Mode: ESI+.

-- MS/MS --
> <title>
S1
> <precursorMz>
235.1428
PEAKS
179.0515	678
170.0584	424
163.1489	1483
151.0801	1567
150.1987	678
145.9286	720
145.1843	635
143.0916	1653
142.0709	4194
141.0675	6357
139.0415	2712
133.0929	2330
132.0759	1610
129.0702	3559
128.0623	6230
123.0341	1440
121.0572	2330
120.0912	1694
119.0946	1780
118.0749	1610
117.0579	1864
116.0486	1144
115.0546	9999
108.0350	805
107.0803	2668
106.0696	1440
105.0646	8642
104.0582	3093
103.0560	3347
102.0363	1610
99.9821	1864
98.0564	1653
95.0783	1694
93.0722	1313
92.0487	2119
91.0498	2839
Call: Low-mass fragments fit 163.1489 C12H19+, 129.0702 C10H9+, 115.0546 C9H7+, 107.0803 C3H11N2O2+, 105.0646 C3H9N2O2+. Candidate ion formulas, none certain: C13H19N2O2+, score 0.13. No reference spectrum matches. Elutes at 1199 s.

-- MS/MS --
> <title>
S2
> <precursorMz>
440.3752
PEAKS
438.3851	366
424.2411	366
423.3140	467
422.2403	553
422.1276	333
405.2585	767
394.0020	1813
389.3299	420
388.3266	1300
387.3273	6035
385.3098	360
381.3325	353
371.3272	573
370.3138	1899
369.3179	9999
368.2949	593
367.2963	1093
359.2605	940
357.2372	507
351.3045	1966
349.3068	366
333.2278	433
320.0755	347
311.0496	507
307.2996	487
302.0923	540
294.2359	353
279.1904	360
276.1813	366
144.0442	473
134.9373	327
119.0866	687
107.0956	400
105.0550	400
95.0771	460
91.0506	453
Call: Tentative composition C26H50NO4+. Likely class: Steroids and steroid derivatives. Elutes at 1200 s.
Peaks: 105.0550 = C4H9O3+ | 119.0866 = C9H11+ | 307.2996 = C21H39O+ loss of C5H11NO3 | 351.3045 = C26H39+ loss of H11NO4 | 369.3179 = C26H41O+ loss of H9NO3 | 370.3138 = C25H40NO+ loss of CH10O3 | 387.3273 = C26H43O2+ loss of 2 H2O + NH3
Ranked candidates for C26H46O4 [M+NH4]+: CC(CCC(C)(C)O)C1CCC2C3C(O)CC4CC(O)CCC4(C)C3CC(O)C12C (38%) | other (62%)

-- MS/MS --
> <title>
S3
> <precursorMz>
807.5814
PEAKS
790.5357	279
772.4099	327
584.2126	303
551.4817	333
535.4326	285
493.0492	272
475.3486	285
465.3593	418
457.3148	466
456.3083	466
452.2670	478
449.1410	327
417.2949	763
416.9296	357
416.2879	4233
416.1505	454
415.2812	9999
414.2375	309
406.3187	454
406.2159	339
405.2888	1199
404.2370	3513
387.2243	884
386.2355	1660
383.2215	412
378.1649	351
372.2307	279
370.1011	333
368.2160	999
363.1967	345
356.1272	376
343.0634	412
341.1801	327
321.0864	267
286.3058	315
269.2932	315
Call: Tentative composition C48H80NaO8+. Elutes at 1202 s.
Peaks: 405.2888 = C21H41O7+ | 417.2949 = C24H42NaO4+

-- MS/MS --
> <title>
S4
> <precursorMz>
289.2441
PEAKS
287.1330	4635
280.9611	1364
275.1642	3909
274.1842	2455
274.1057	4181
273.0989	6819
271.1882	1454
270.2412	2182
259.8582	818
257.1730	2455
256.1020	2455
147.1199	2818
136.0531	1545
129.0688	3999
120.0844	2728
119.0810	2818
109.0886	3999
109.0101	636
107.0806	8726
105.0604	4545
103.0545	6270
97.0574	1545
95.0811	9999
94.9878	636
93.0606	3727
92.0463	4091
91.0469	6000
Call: No confident formula. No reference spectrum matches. Elutes at 1203 s.

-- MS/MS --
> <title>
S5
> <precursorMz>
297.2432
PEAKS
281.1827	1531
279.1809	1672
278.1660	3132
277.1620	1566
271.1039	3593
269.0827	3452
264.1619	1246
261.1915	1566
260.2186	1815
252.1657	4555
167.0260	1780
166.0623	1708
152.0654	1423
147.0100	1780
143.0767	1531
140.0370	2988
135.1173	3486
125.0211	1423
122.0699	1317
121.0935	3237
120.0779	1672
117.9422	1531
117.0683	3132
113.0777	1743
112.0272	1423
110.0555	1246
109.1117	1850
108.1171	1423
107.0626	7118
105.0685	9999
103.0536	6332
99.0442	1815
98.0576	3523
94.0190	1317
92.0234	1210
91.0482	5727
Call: Tentative composition C18H33O3+. Much of the strong signal is not assigned to this ion. Elutes at 1206 s.

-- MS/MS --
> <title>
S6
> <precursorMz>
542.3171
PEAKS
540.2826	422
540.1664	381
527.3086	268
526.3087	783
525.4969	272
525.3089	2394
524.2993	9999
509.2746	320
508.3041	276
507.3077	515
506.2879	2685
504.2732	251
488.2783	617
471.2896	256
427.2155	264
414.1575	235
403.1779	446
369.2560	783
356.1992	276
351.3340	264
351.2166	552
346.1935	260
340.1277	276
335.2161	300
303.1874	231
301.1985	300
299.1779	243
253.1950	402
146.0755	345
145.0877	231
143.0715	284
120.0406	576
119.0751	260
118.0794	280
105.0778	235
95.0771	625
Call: Candidate ion formulas, none certain: C31H44NO7+, score 0.09. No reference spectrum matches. Elutes at 1210 s.

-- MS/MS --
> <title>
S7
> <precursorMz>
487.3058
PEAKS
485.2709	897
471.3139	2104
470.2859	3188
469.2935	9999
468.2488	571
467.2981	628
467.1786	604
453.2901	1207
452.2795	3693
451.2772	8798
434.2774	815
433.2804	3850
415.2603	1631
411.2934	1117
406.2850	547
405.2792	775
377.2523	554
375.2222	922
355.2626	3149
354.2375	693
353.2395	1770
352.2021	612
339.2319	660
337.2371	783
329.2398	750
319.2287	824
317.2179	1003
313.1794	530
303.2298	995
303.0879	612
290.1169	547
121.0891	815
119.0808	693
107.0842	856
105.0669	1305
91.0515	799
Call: Tentative composition C29H43O6+. Elutes at 1212 s.

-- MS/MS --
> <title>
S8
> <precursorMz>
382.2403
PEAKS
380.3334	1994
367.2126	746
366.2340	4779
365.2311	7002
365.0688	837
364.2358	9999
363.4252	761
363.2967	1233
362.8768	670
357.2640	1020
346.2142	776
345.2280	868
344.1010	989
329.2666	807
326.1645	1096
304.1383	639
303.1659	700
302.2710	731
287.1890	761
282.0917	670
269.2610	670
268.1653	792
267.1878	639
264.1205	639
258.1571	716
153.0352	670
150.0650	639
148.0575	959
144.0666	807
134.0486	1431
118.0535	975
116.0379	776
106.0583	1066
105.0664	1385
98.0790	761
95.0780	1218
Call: Tentative composition C24H32NO3+. This ion alone may not settle the call. Elutes at 1216 s.

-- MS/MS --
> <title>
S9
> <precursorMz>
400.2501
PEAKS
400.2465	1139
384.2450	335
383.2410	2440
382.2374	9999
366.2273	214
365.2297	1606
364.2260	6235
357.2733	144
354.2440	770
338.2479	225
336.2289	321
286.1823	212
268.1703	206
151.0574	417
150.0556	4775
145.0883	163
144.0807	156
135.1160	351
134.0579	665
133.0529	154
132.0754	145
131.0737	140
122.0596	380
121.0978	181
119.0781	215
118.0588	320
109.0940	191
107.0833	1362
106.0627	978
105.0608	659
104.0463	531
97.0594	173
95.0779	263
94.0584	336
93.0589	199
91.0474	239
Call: Ion C24H34NO4+, likely [M+H]+ of C24H33NO4; structure open. Elutes at 1219 s.
Peaks: 150.0556 = C8H8NO2+ | 354.2440 = C23H32NO2+ loss of CH2O2 | 364.2260 = C24H30NO2+ loss of 2 H2O | 382.2374 = C24H32NO3+ loss of H2O | 400.2465 = C24H34NO4+ (precursor)
Ranked candidates for C24H33NO4 [M+H]+: CC(=CCCC(C)=CCc1cc(C(=O)O)ccc1N)CCC=C(C)CCC(=O)O (in silico) (12%) | other (88%)

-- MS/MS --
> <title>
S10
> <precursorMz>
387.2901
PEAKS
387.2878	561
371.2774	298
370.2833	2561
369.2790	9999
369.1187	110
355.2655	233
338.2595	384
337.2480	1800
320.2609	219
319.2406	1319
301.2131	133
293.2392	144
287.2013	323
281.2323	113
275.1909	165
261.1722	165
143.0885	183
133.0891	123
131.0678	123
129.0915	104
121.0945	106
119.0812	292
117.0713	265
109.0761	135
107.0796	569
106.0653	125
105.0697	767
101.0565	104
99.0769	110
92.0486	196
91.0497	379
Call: Tentative composition C25H39O3+. This ion alone may not settle the call. Elutes at 1226 s.
Peaks: 105.0697 = C8H9+ | 319.2406 = C24H31+ loss of CH8O3 | 369.2790 = C25H37O2+ loss of H2O | 387.2878 = C25H39O3+ (precursor)

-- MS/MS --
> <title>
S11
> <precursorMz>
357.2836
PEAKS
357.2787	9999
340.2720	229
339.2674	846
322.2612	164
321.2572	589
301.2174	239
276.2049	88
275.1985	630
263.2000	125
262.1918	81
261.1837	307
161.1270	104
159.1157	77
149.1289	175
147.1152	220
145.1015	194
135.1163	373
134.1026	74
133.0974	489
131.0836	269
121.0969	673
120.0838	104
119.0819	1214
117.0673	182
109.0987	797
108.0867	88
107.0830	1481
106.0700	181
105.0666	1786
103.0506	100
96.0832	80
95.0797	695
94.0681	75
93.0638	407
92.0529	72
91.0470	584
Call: Ion formula C24H37O2+; adduct and structure open. May be an in-source fragment. Elutes at 1228 s.

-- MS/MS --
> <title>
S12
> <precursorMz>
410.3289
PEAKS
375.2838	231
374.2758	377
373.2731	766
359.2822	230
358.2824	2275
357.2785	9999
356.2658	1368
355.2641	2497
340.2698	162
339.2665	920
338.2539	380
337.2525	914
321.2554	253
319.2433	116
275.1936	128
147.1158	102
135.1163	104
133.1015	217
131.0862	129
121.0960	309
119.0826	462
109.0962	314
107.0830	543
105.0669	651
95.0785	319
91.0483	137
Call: Tentatively ChenoDeoxyCholic acid, CC(CCC(=O)O)C1CCC2C3C(O)CC4CC(O)CCC4(C)C3CCC12C or a related isomer (C24H40O4, [M+NH4]+). Likely class: Steroids and steroid derivatives. A better scan would help confirm this. Elutes at 1231 s.
Peaks: 339.2665 = C24H35O+ loss of H9NO3 | 357.2785 = C24H37O2+ loss of 2 H2O + NH3
Ranked candidates for C24H40O4 [M+NH4]+: Deoxycholic acid, CC(CCC(=O)O)C1CCC2C3CCC4CC(O)CCC4(C)C3CC(O)C12C (16%) | Hyodeoxycholic acid, CC(CCC(=O)O)C1CCC2C3CC(O)C4CC(O)CCC4(C)C3CCC12C (10%) | ChenoDeoxyCholic acid, CC(CCC(=O)O)C1CCC2C3C(O)CC4CC(O)CCC4(C)C3CCC12C (7%) | 11beta,12beta-Dihydroxy-5beta-cholan-24-oic Acid, CC(CCC(=O)O)C1CCC2C3CCC4CCCCC4(C)C3C(O)C(O)C12C (6%) | CC(CCC(=O)O)C1CCC2C3CCC4CC(O)CCC4(C)C3C(O)CC12C (5%) | other (56%)

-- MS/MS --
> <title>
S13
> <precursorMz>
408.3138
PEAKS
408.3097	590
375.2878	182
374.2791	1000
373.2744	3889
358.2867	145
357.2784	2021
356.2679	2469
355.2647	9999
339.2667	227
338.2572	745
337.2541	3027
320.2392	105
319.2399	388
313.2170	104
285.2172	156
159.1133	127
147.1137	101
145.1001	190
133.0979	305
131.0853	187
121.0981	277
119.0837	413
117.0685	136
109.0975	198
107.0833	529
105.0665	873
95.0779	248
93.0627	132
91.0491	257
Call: Ion C24H42NO4+, likely [M+NH4]+ of C24H38O4; structure open. Likely class: Steroids and steroid derivatives. Elutes at 1233 s.
Peaks: 337.2541 = C24H33O+ loss of H9NO3 | 355.2647 = C24H35O2+ loss of 2 H2O + NH3 | 373.2744 = C24H37O3+ loss of H2O + NH3 | 408.3097 = C24H42NO4+ (precursor)
Ranked candidates for C24H38O4 [M+NH4]+: 3a,7k-chenodeoxy-cholic-acid, CC(CCC(=O)O)C1CCC2C3C(=O)CC4CC(O)CCC4(C)C3CCC12C (30%) | 12alpha-hydroxy-3-oxo-5beta-cholan-24-oate, CC(CCC(=O)O)C1CCC2C3CCC4CC(=O)CCC4(C)C3CC(O)C12C (17%) | CC(CCC(=O)O)C1CCC2C3CC(=O)C4CC(O)CCC4(C)C3CCC12C (5%) | other (48%)

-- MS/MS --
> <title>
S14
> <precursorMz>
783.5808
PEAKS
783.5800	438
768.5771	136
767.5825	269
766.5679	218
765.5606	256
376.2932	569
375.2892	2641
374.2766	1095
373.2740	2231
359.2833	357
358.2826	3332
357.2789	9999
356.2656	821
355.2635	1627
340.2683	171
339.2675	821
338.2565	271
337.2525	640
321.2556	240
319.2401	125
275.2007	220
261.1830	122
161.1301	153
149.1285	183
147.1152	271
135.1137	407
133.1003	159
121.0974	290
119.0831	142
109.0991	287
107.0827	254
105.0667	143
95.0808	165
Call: Tentatively CC(CCC(=O)O)C1CCC2C3C(O)CC4CC(OC(=O)CCC(C)C5CCC6C7C(O)CC8CC(O)CCC8(C)C7CC(O)C56C)CCC4(C)C3CCC12C or a related isomer (C48H78O8, [M+H]+). Elutes at 1234 s.
Peaks: 337.2525 = C24H33O+ | 339.2675 = C24H35O+ | 355.2635 = C24H35O2+ | 357.2789 = C24H37O2+ | 373.2740 = C24H37O3+ | 375.2892 = C24H39O3+ | 783.5800 = C48H79O8+ (precursor)
Ranked candidates for C48H78O8 [M+H]+: CC(CCC(=O)O)C1CCC2C3C(O)CC4CC(OC(=O)CCC(C)C5CCC6C7C(O)CC8CC(O)CCC8(C)C7CC(O)C56C)CCC4(C)C3CCC12C (33%) | CC(CCC(=O)OC1CCC2(C)C(C1)CC(O)C1C2CC(O)C2(C)C(C(C)CCC(=O)O)CCC12)C1CCC2C3CCC4CC(O)CCC4(C)C3CC(O)C12C (10%) | CC(CCC(=O)OC1CCC2(C)C(C1)CC(O)C1C2CC(O)C2(C)C(C(C)CCC(=O)O)CCC12)C1CCC2C3C(O)CC4CC(O)CCC4(C)C3CCC12C (7%) | other (50%)

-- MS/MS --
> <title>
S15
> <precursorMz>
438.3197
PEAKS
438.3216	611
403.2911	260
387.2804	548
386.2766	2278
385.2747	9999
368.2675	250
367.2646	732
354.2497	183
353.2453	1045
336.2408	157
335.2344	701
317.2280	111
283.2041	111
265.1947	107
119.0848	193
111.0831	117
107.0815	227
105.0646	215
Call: Tentatively COC(=O)CCC(C)C1CCC2C3C(O)CC4CC(=O)CCC4(C)C3CC(O)C12C (C25H40O5, [M+NH4]+). Likely class: Steroids and steroid derivatives. Elutes at 1238 s.
Peaks: 335.2344 = C24H31O+ loss of CH13NO4 | 353.2453 = C24H33O2+ loss of CH11NO3 | 367.2646 = C25H35O2+ loss of H9NO3 | 385.2747 = C25H37O3+ loss of 2 H2O + NH3 | 438.3216 = C25H44NO5+ (precursor)
Ranked candidates for C25H40O5 [M+NH4]+: COC(=O)CCC(C)C1CCC2C3C(O)CC4CC(=O)CCC4(C)C3CC(O)C12C (54%) | other (46%)

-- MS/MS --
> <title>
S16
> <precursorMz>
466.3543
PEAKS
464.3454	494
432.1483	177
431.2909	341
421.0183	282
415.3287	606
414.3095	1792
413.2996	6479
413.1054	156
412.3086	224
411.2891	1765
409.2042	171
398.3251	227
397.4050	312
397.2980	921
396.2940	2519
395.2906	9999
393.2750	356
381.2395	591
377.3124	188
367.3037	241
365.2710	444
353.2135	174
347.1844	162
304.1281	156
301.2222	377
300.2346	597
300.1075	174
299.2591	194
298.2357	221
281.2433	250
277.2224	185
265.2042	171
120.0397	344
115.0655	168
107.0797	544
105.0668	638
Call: Tentative composition C27H48NO5+. Elutes at 1246 s.

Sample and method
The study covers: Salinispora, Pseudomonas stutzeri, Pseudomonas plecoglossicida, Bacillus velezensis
Instrument: micrOTOF-Q II
Preparation in this study: Cultivation in A1 liquid medium, ethyl acetate extraction, LC-MS on micrOTOF-Q II.
This injection: extract: ethyl acetate; material: culture extract; medium: A1 liquid medium
Study: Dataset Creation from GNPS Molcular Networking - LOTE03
